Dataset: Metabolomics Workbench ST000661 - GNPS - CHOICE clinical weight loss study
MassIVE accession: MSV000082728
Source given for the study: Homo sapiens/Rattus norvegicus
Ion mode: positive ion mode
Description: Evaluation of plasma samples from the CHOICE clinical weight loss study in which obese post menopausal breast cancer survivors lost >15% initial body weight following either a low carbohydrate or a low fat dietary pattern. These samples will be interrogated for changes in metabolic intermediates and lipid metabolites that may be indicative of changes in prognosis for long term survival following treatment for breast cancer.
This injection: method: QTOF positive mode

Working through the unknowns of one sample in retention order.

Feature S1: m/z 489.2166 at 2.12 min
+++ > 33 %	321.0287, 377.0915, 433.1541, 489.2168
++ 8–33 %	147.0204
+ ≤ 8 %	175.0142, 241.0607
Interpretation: Best ion formula, uncertain: C23H39O7P2+. This ion alone may not settle the call. Confidence 0.68.
Peak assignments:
  489.2168: C23H39O7P2+ precursor
  433.1541: C19H31O7P2+ (C4H8 lost)
  377.0915: C15H23O7P2+ (C8H16 lost)
  321.0287: C11H15O7P2+ (C12H24 lost)
  147.0204: C5H8O3P+

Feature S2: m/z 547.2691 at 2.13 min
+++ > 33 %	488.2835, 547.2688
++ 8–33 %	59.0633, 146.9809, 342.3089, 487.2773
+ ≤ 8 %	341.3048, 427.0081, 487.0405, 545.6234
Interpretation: Best ion formula, uncertain: C25H45N2O7P2+. This ion alone may not settle the call.

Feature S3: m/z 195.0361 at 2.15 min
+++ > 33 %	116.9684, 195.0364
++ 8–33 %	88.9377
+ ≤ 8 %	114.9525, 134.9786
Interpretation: Likely inorganic or metal-containing ion. Confidence 0.80.

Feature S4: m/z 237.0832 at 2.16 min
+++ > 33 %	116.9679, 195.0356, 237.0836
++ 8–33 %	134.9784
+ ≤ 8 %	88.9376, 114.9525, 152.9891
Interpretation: Reads as calcium adduct ion (CaC8H21O3S+). Confidence 0.93.

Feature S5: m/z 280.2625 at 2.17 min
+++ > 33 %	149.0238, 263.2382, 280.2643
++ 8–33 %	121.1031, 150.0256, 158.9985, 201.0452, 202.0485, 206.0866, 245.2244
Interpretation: Best ion formula, uncertain: C18H34NO+.

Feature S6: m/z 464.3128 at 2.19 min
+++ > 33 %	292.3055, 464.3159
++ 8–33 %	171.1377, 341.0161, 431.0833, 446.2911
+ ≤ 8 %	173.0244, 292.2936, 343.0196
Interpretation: Best ion formula, uncertain: C23H47NO6P+.

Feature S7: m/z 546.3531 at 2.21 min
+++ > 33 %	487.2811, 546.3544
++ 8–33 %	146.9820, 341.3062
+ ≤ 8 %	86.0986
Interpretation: Likely the lipid LPC 18:0 (C26H54NO7P, [M+Na]+). Confidence 0.74.
Peak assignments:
  546.3544: C26H54NNaO7P+ precursor
  487.2811: C23H45NaO7P+ (C3H9N lost)
  341.3062: C21H41O3+
  146.9820: C2H5NaO4P+

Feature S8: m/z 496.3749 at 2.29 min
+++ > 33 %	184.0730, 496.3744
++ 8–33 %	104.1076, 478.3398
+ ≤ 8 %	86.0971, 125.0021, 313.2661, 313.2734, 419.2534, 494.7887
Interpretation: Likely formula C25H54NO6P ([M+H]+, ion C25H55NO6P+). Likely class: Glycerophospholipids. Confidence 0.95.
Possible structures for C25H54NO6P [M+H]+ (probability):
  1-O-hexadecyl-2-C-methyl-3-phosphatidylcholine, CCCCCCCCCCCCCCCCOCC(C)(O)COP(=O)([O-])OCC[N+](C)(C)C 30%
  1-O-Hexadecyl-2-O-methyl-rac-glycero-3-phosphocholine, CCCCCCCCCCCCCCCCOCC(COP(=O)([O-])OCC[N+](C)(C)C)OC 6%
  something else 64%
Peak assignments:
  496.3744: C25H55NO6P+ precursor
  184.0730: C5H15NO4P+
  104.1076: C5H14NO+
  86.0971: C5H12N+

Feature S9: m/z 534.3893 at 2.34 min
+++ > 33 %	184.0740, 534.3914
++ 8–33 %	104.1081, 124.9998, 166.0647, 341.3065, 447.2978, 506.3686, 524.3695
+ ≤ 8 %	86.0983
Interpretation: Likely formula C28H56NO6P ([M+H]+, ion C28H57NO6P+). Confidence 0.87.
Peak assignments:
  534.3914: C28H57NO6P+ precursor
  341.3065: C21H41O3+ (C7H16NO3P lost)
  184.0740: C5H15NO4P+
  166.0647: C12H8N+
  124.9998: C2H6O4P+

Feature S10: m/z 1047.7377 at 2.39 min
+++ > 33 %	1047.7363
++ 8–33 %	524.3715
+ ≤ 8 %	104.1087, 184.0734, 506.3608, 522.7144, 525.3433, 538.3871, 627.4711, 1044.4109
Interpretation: Composition C52H109N2O14P2+; not identified further.

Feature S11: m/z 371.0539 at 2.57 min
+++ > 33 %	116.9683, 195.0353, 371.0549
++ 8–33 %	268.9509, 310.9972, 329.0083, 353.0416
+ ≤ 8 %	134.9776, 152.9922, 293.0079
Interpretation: Likely metal adduct ion. Confidence 0.78.

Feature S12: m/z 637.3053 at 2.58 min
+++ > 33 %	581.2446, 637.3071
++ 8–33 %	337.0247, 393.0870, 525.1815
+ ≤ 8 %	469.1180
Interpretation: Best ion formula, uncertain: C33H51O8P2+. This ion alone may not settle the call. Confidence 0.76.
Peak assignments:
  637.3071: C33H51O8P2+ precursor
  581.2446: C29H43O8P2+ (C4H8 lost)
  525.1815: C25H35O8P2+ (C8H16 lost)
  469.1180: C21H27O8P2+ (C12H24 lost)
  393.0870: C15H23O8P2+

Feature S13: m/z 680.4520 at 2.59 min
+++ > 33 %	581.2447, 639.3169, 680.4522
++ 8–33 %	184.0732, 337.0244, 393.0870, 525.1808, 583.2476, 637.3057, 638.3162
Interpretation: Best ion formula, uncertain: C34H67NO10P+. This scan alone may not settle the call. Much of the strong signal is not assigned to this ion.

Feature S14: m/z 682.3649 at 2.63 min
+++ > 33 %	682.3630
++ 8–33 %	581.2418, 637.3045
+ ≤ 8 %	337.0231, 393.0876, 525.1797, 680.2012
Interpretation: Candidate ion formulas, none certain: C31H56NO15+ (score 0.32, explains 93%). Neutral losses: C2H7N to 637.3045.

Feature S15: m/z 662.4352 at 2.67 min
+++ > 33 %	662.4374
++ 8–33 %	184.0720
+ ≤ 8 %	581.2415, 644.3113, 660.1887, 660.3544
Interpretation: Best ion formula, uncertain: C34H65NO9P+. This scan alone may not settle the call. Confidence 0.72.
Peak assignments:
  662.4374: C34H65NO9P+ precursor
  184.0720: C9H12O4+•
